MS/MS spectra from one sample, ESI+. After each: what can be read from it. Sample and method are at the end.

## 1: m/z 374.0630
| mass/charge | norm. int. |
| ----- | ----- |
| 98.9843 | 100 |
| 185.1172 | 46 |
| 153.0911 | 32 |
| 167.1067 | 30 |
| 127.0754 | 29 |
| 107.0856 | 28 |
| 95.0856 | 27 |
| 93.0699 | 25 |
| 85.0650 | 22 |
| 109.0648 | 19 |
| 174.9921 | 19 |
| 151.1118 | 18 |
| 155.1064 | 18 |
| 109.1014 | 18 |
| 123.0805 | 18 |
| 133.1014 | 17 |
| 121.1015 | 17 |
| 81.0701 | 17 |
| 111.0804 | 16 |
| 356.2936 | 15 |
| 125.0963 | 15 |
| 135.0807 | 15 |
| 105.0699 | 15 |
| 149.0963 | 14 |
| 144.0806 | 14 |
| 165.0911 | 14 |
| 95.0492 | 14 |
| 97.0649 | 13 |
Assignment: Fragments with one fitting formula: 167.1067 C10H15O2+, 165.0911 C10H13O2+, 155.1064 C9H15O2+, 153.0911 C9H13O2+, 151.1118 C10H15O+, 149.0963 C10H13O+, 144.0806 C10H10N+, 135.0807 C9H11O+, 133.1014 C10H13+, 127.0754 C7H11O2+, 125.0963 C8H13O+, 123.0805 C8H11O+, 121.1015 C9H13+, 111.0804 C7H11O+, 109.1014 C8H13+, 109.0648 C7H9O+, 107.0856 C8H11+, 105.0699 C8H9+, 97.0649 C6H9O+, 95.0856 C7H11+, 95.0492 C6H7O+, 93.0699 C7H9+, 85.0650 C5H9O+, 81.0701 C6H9+. Tentative formulas, best first: C14H17NO9P+ (score 0.44, explains 92%). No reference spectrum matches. Retention 9.5 min.

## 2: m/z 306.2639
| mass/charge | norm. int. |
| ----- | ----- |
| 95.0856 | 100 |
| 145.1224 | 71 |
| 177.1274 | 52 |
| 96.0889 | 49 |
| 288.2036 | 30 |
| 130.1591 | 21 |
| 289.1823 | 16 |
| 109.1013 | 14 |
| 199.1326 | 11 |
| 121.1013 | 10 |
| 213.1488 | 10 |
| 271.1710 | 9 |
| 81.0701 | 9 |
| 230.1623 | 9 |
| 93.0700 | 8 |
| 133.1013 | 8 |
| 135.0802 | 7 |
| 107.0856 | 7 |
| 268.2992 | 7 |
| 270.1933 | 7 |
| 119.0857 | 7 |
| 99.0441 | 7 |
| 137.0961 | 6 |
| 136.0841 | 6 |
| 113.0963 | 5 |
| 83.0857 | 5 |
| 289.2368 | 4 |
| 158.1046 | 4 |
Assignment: Tentative composition C16H36NO4+. This scan alone may not settle the call. Confidence 0.74. Retention 9.5 min.
Peak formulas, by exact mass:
  81.0701 = C6H9+
  83.0857 = C6H11+
  93.0700 = C7H9+
  95.0856 = C7H11+
  99.0441 = C5H7O2+
  107.0856 = C8H11+
  109.1013 = C8H13+
  113.0963 = C7H13O+
  119.0857 = C9H11+
  121.1013 = C9H13+
  133.1013 = C10H13+
  135.0802 = C9H11O+
  137.0961 = C9H13O+
  145.1224 = C8H17O2+
  289.2368 = C16H33O4+

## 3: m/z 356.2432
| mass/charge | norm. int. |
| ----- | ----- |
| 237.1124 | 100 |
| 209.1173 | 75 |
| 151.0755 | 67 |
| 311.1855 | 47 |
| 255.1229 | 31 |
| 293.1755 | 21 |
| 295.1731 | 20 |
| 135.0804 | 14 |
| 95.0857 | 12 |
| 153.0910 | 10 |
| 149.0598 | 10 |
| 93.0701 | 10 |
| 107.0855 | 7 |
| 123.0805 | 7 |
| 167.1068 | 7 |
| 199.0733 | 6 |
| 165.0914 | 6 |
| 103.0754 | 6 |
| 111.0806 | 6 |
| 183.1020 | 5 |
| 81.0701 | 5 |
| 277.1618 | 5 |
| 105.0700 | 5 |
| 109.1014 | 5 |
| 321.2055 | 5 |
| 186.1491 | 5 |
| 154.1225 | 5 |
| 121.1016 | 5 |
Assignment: Ion C19H34NO5+, likely [M+NH4]+ of C19H30O5; structure open. Confidence 0.77. Retention 9.4 min.
Peak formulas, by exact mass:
  81.0701 = C6H9+
  93.0701 = C7H9+
  95.0857 = C7H11+
  103.0754 = C5H11O2+
  105.0700 = C8H9+
  107.0855 = C8H11+
  109.1014 = C8H13+
  111.0806 = C7H11O+
  121.1016 = C9H13+
  123.0805 = C8H11O+
  135.0804 = C9H11O+
  149.0598 = C9H9O2+
  151.0755 = C9H11O2+
  153.0910 = C9H13O2+
  154.1225 = C9H16NO+
  165.0914 = C10H13O2+
  167.1068 = C10H15O2+
  183.1020 = C10H15O3+
  186.1491 = C10H20NO2+
  209.1173 = C12H17O3+
  255.1229 = C13H19O5+
  293.1755 = C17H25O4+
  311.1855 = C17H27O5+
  321.2055 = C19H29O4+

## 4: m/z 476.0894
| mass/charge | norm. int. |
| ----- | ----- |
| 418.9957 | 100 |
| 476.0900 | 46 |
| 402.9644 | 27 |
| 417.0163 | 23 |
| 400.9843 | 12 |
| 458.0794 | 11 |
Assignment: Losses from the precursor: H2O to 458.0794, C3H9N to 417.0163. No confident formula. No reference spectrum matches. Retention 9.4 min.

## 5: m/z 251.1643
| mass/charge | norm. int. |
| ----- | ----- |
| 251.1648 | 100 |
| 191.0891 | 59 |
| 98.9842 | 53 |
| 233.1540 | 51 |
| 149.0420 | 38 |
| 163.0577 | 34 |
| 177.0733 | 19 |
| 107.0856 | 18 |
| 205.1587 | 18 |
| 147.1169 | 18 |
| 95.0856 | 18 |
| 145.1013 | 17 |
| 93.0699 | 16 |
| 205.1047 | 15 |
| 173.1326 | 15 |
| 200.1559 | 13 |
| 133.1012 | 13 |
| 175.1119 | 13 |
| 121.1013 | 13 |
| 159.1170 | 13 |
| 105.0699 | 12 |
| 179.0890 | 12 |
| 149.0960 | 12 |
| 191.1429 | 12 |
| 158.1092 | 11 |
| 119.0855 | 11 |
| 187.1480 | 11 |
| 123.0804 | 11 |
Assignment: Tentative composition C15H23O3+. Confidence 0.83. Retention 9.6 min.
Peak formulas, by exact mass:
  93.0699 = C7H9+
  95.0856 = C7H11+
  105.0699 = C8H9+
  107.0856 = C8H11+
  119.0855 = C9H11+
  121.1013 = C9H13+
  123.0804 = C8H11O+
  133.1012 = C10H13+
  145.1013 = C11H13+
  147.1169 = C11H15+
  149.0960 = C10H13O+
  158.1092 = C12H14+•
  159.1170 = C12H15+
  173.1326 = C13H17+
  175.1119 = C12H15O+
  187.1480 = C14H19+
  191.1429 = C13H19O+
  205.1587 = C14H21O+
  233.1540 = C15H21O2+
  251.1648 = precursor

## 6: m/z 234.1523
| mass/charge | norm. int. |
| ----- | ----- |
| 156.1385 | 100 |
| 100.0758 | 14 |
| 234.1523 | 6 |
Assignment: Tentative composition C11H24NO2S+. Confidence 0.57. Retention 9.6 min.
Peak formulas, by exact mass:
  100.0758 = C5H10NO+
  156.1385 = C9H18NO+
  234.1523 = precursor

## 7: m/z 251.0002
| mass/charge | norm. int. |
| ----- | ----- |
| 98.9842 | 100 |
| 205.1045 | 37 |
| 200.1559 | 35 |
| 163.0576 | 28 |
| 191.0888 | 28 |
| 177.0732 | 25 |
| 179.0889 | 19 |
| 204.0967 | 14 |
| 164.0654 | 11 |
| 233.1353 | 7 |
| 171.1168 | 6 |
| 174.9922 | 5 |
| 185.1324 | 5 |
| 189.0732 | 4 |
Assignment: Tentatively Bis-(1-chloro-2-propyl) phosphate, CC(CCl)OP(=O)(O)OC(C)CCl (C6H13Cl2O4P, [M+H]+). Some main peaks are unassigned, so the spectrum may be mixed. Retention 9.4 min.

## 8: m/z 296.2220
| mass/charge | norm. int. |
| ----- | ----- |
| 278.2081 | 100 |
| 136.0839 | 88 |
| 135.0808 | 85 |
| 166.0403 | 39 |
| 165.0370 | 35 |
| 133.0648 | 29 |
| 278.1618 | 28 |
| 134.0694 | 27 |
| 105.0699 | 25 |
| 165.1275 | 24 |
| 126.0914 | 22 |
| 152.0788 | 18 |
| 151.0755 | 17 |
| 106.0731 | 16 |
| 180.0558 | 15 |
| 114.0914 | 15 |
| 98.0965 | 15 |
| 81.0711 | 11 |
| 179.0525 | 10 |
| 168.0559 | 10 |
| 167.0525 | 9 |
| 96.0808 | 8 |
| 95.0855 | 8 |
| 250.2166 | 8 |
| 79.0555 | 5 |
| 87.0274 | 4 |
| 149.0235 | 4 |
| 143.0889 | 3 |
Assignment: The ion is C17H30NO3+. Retention 9.4 min.

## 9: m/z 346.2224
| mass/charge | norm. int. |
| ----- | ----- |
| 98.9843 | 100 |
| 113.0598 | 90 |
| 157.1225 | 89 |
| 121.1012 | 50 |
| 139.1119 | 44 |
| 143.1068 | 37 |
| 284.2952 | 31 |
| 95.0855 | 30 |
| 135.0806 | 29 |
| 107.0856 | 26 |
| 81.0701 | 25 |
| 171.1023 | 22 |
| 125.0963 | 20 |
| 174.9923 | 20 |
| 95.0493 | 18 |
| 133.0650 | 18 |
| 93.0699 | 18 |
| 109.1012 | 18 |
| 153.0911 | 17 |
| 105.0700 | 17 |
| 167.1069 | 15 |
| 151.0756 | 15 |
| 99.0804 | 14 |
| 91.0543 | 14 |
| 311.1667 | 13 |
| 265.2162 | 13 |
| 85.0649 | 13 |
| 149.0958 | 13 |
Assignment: Tentative composition C17H32NO6+. Confidence 0.67. Retention 9.5 min.
Peak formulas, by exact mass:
  81.0701 = C6H9+
  85.0649 = C5H9O+
  91.0543 = C7H7+
  93.0699 = C7H9+
  95.0493 = C6H7O+
  95.0855 = C7H11+
  99.0804 = C6H11O+
  105.0700 = C8H9+
  107.0856 = C8H11+
  109.1012 = C8H13+
  113.0598 = C6H9O2+
  121.1012 = C9H13+
  125.0963 = C8H13O+
  133.0650 = C9H9O+
  135.0806 = C9H11O+
  139.1119 = C9H15O+
  143.1068 = C8H15O2+
  149.0958 = C10H13O+
  151.0756 = C9H11O2+
  153.0911 = C9H13O2+
  157.1225 = C9H17O2+
  167.1069 = C10H15O2+
  171.1023 = C9H15O3+

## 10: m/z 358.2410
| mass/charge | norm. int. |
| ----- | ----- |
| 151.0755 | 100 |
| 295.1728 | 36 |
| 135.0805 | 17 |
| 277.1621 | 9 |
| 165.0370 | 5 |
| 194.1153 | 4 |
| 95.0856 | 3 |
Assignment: Tentative formulas, best first: C19H36NO3S+ (score 0.88, explains 91%). Top candidate: [M+H]+ of C19H35NO3S. Under C19H36NO3S+: peaks explained: 295.1728 C17H27O2S+, 277.1621 C17H25OS+, 165.0370 C9H9OS+, 151.0755 C9H11O2+, 135.0805 C9H11O+. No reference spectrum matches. Retention 9.4 min.

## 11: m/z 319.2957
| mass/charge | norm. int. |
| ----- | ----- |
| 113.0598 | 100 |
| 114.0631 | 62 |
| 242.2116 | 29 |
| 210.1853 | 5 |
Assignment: Tentative composition C17H39N2O3+. Another ion of the same compound would help confirm this. Confidence 0.89. Retention 9.5 min.
Peak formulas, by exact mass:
  113.0598 = C6H9O2+
  242.2116 = C14H28NO2+

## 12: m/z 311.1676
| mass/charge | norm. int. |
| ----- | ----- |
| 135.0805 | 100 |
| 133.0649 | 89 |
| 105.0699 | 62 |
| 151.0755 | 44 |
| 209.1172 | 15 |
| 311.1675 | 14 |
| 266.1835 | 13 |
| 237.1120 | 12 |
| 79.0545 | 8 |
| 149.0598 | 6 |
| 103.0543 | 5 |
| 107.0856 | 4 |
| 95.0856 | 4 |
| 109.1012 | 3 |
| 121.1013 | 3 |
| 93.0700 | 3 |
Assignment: Tentative formulas, best first: C17H27O3S+ (score 0.59, explains 88%). Under C17H27O3S+: main product ions: 209.1172 C12H17O3+, 151.0755 C9H11O2+, 149.0598 C9H9O2+, 135.0805 C9H11O+, 133.0649 C9H9O+, 105.0699 C8H9+, 103.0543 C8H7+, 79.0545 C6H7+. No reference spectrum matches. Retention 9.5 min.

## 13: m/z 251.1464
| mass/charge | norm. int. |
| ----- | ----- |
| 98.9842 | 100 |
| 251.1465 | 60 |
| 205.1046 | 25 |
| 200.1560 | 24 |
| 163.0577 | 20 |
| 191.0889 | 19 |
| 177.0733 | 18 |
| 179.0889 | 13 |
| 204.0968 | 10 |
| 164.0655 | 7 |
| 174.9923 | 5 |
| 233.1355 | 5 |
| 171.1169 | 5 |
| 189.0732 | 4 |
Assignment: Tentative composition C15H23OS+. This scan alone may not settle the call. Confidence 0.85. Retention 9.4 min.
Peak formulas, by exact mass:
  163.0577 = C10H11S+
  171.1169 = C13H15+
  177.0733 = C11H13S+
  179.0889 = C11H15S+
  191.0889 = C12H15S+
  200.1560 = C15H20+•
  204.0968 = C13H16S+•
  205.1046 = C13H17S+
  233.1355 = C15H21S+
  251.1465 = precursor

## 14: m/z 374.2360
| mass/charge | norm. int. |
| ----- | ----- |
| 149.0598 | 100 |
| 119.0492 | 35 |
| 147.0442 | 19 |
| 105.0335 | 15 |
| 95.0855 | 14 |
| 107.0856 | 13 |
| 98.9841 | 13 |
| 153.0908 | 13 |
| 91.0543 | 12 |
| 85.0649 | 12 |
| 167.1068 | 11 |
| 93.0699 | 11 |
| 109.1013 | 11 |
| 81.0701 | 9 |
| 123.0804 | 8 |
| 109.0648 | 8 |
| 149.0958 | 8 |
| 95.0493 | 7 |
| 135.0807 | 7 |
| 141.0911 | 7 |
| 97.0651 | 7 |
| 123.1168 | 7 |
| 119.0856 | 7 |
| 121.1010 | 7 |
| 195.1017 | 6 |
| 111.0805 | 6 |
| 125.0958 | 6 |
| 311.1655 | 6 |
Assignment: Tentative formulas, best first: C19H36NO4S+ (score 0.87, explains 95%). Top candidate: [M+H]+ of C19H35NO4S. Under C19H36NO4S+: fragments: 195.1017 C11H15O3+, 167.1068 C10H15O2+, 153.0908 C9H13O2+, 149.0958 C10H13O+, 149.0598 C9H9O2+, 147.0442 C9H7O2+, 141.0911 C8H13O2+, 135.0807 C9H11O+, 125.0958 C8H13O+, 123.1168 C9H15+, 123.0804 C8H11O+, 121.1010 C9H13+, 119.0856 C9H11+, 119.0492 C8H7O+, 111.0805 C7H11O+, 109.1013 C8H13+, 109.0648 C7H9O+, 107.0856 C8H11+, 105.0335 C7H5O+, 97.0651 C6H9O+, 95.0855 C7H11+, 95.0493 C6H7O+, 93.0699 C7H9+, 91.0543 C7H7+, 85.0649 C5H9O+, 81.0701 C6H9+. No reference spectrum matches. Retention 9.5 min.

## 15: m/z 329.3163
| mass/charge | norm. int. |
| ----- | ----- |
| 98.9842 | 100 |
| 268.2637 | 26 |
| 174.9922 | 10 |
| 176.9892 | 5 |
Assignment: Ion C19H41N2O2+, likely [M+H]+ of C19H40N2O2; structure open. Some main peaks are unassigned, so the spectrum may be mixed. Retention 9.5 min.

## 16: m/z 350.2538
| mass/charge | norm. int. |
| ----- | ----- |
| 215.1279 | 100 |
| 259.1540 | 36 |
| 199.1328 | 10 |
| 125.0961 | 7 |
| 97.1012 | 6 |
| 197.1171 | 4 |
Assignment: The ion is C17H36NO6+. Some main peaks are unassigned, so the spectrum may be mixed. Retention 9.5 min.

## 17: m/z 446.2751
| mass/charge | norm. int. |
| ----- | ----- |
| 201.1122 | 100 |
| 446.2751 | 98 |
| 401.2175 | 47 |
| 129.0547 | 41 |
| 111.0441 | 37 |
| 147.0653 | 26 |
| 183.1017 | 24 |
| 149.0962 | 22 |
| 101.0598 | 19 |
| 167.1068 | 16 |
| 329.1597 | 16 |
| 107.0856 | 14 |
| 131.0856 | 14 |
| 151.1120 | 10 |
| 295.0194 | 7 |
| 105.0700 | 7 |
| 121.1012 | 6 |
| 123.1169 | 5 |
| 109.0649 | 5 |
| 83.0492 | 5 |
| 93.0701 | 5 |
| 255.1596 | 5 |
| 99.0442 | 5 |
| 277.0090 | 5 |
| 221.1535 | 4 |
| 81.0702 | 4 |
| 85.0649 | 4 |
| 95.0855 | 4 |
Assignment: Tentative composition C22H40NO8+. Confidence 0.72. Retention 9.6 min.
Peak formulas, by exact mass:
  81.0702 = C6H9+
  83.0492 = C5H7O+
  93.0701 = C7H9+
  99.0442 = C5H7O2+
  101.0598 = C5H9O2+
  105.0700 = C8H9+
  107.0856 = C8H11+
  109.0649 = C7H9O+
  111.0441 = C6H7O2+
  121.1012 = C9H13+
  123.1169 = C9H15+
  129.0547 = C6H9O3+
  131.0856 = C10H11+
  147.0653 = C6H11O4+
  149.0962 = C10H13O+
  151.1120 = C10H15O+
  167.1068 = C10H15O2+
  183.1017 = C10H15O3+
  201.1122 = C10H17O4+
  221.1535 = C14H21O2+
  255.1596 = C14H23O4+
  329.1597 = C16H25O7+
  401.2175 = C20H33O8+
  446.2751 = precursor

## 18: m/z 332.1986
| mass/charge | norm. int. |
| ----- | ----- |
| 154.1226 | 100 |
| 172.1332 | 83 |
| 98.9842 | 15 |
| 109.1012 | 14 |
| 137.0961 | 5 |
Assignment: Tentative composition C18H31KNO2+. Another ion of the same compound would help confirm this. Confidence 0.63. Retention 9.5 min.
Peak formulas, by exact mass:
  98.9842 = C2H4KO2+
  109.1012 = C8H13+
  137.0961 = C9H13O+
  154.1226 = C9H16NO+
  172.1332 = C9H18NO2+

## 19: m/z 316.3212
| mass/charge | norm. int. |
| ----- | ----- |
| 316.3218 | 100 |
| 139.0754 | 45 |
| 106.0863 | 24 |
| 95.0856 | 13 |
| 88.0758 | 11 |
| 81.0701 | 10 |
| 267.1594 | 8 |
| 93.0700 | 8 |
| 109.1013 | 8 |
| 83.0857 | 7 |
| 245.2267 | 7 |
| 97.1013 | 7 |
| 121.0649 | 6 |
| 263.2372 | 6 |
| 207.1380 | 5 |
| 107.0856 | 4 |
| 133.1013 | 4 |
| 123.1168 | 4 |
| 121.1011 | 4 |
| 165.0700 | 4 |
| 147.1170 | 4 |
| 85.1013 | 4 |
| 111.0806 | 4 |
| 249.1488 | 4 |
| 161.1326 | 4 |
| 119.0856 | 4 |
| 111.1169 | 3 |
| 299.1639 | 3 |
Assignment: Tentative composition C19H42NO2+. This scan alone may not settle the call. Confidence 0.83. Retention 9.6 min.
Structure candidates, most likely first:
  2-[2-hydroxyethyl(pentadecyl)amino]ethanol, CCCCCCCCCCCCCCCN(CCO)CCO as [M+H]+ 9%
  FA 19:0, CCCCCCCCCCCCCCCCCCC(=O)O as [M+NH4]+ 7%
  not listed 84%
Peak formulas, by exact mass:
  81.0701 = C6H9+
  83.0857 = C6H11+
  85.1013 = C6H13+
  88.0758 = C4H10NO+
  93.0700 = C7H9+
  95.0856 = C7H11+
  97.1013 = C7H13+
  106.0863 = C4H12NO2+
  107.0856 = C8H11+
  109.1013 = C8H13+
  111.0806 = C7H11O+
  111.1169 = C8H15+
  121.1011 = C9H13+
  123.1168 = C9H15+
  316.3218 = precursor

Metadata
Source given for the study: environmental samples
MS platform: Q Exactive
Study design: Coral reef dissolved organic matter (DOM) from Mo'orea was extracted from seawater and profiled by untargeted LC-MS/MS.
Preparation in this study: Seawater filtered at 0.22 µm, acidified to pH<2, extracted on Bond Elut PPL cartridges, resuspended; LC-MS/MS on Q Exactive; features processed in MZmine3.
Method: Q Exactive LC-MS/MS, PPL extract
Setting: coral reef, Mo'orea
Material: seawater DOM (PPL extract)
Dataset: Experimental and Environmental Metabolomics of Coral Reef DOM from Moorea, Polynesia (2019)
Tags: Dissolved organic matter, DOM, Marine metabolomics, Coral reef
